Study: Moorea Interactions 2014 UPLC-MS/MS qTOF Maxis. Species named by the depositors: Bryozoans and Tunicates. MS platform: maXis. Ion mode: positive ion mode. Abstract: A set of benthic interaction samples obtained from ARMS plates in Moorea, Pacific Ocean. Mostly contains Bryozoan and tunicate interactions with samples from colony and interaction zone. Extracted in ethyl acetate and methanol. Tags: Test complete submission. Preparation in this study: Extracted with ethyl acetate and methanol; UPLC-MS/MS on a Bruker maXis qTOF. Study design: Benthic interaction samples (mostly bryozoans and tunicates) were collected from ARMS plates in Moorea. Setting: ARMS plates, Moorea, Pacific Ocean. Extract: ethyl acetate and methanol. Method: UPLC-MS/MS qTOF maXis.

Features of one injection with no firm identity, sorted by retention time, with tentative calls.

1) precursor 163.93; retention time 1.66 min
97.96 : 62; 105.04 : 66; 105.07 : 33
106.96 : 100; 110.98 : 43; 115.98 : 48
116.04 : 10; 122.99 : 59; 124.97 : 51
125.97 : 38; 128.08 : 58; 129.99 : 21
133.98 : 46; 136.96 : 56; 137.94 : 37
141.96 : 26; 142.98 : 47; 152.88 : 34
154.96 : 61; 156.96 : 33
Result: Reads as inorganic or metal-containing ion.

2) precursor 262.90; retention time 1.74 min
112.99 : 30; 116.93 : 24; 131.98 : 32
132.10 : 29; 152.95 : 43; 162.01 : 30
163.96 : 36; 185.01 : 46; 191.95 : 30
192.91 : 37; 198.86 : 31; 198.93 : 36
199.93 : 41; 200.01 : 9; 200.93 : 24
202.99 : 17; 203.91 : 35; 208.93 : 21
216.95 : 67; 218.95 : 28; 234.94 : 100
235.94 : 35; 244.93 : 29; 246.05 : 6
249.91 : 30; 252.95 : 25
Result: Reads as inorganic or metal-containing ion.

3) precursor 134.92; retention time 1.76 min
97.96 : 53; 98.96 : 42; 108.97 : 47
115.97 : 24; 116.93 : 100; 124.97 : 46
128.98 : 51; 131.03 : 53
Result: Reads as inorganic or metal-containing ion.
